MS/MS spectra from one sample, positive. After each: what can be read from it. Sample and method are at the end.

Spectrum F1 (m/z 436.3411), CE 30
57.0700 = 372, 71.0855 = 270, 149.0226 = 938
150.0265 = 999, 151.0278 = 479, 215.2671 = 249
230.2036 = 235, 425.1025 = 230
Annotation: Composition C26H46NO4+; not identified further. A better scan would help confirm this. RT 14.8 min.

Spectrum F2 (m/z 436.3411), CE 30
57.0699 = 94 C4H9+, 71.0854 = 164 C5H11+, 149.0231 = 999 C8H5O3+
167.0338 = 170 C8H7O4+
Annotation: Likely formula C26H42O4 ([M+NH4]+, ion C26H46NO4+). Estimated probability 0.93. RT 14.8 min.
Structure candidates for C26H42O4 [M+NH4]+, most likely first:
- 0.11 Dinonyl phthalate, CCCCCCCCCOC(=O)c1ccccc1C(=O)OCCCCCCCCC
- 0.05 Octyl decyl phthalate, CCCCCCCCCCOC(=O)c1ccccc1C(=O)OCCCCCCCC
- 0.04 1-O-heptyl 2-O-undecyl benzene-1,2-dicarboxylate, CCCCCCCCCCCOC(=O)c1ccccc1C(=O)OCCCCCCC
- 0.03 bis(2-ethylheptyl) benzene-1,2-dicarboxylate, CCCCCC(CC)COC(=O)c1ccccc1C(=O)OCC(CC)CCCCC
- 0.77 not listed

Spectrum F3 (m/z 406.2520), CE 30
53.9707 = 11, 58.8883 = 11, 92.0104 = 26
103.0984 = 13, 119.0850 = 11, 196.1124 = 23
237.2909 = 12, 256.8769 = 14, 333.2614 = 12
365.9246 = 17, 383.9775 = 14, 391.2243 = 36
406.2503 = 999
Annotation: Tentative composition C30H32N+. RT 14.8 min.

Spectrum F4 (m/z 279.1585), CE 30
57.0699 = 47 C4H9+, 71.0855 = 56 C5H11+, 149.0231 = 999 C8H5O3+
Annotation: [M+H]+ of C16H22O4; best candidate, uncertain: MEHP, CCCCC(CC)COC(=O)c1ccccc1C(=O)O. Likely class: Benzene and substituted derivatives. Estimated probability 0.66. RT 14.8 min.
Structure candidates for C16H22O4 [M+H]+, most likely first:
- 0.66 MEHP, CCCCC(CC)COC(=O)c1ccccc1C(=O)O
- 0.04 Octyl hydrogen phthalate, CCCCCCCCOC(=O)c1ccccc1C(=O)O
- 0.30 not listed

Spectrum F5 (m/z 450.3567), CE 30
60.0808 = 999 C3H10N+, 149.0227 = 78 C8H5O3+
Annotation: Composition C27H48NO4+; not identified further. A better scan would help confirm this. Estimated probability 0.95. RT 14.8 min.

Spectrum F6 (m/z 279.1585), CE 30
57.0700 = 50 C4H9+, 71.0854 = 68 C5H11+, 149.0226 = 999 C8H5O3+
Annotation: [M+H]+ of C16H22O4; best candidate, uncertain: MEHP, CCCCC(CC)COC(=O)c1ccccc1C(=O)O. Likely class: Benzene and substituted derivatives. Estimated probability 0.66. RT 14.9 min.
Structure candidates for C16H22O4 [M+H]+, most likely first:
- 0.66 MEHP, CCCCC(CC)COC(=O)c1ccccc1C(=O)O
- 0.04 Octyl hydrogen phthalate, CCCCCCCCOC(=O)c1ccccc1C(=O)O
- 0.30 not listed

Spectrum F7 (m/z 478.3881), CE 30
71.0853 = 42 C5H11+, 88.1118 = 999 C5H14N+
Annotation: Tentative composition C29H52NO4+. Estimated probability 0.74. RT 14.8 min.

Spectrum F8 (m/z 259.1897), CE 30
57.0699 = 243 C4H9+, 68.0776 = 72, 71.0855 = 209 C5H11+
101.0596 = 545 C5H9O2+, 111.0439 = 774 C6H7O2+, 122.0368 = 73
124.1455 = 80, 129.0542 = 999 C6H9O3+, 147.0647 = 260 C6H11O4+
215.7806 = 70, 232.2937 = 81
Annotation: [M+H]+ of C14H26O4; probably Mono(2-ethylhexyl) adipate, CCCCC(CC)COC(=O)CCCCC(=O)O or a near isomer. Likely class: Fatty Acyls. Estimated probability 0.82. RT 14.8 min.
Structure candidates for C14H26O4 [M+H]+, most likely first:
- 0.40 Mono(2-ethylhexyl) adipate, CCCCC(CC)COC(=O)CCCCC(=O)O
- 0.04 Diisobutyl adipate, CC(C)COC(=O)CCCCC(=O)OCC(C)C
- 0.56 not listed

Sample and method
Source: Mus musculus
Acquired on: Thermo Q Exactive Orbitrap
Sample: material: differentiated adipocytes (cultured cells); time: 96 h; dose: 100 uM; strain: 3T3-L1; genotype: wild type; treatment: branched-chain fatty acid mix (iso-FA 16:0, iso-FA 17:0, anteiso-FA 17:0)
Project: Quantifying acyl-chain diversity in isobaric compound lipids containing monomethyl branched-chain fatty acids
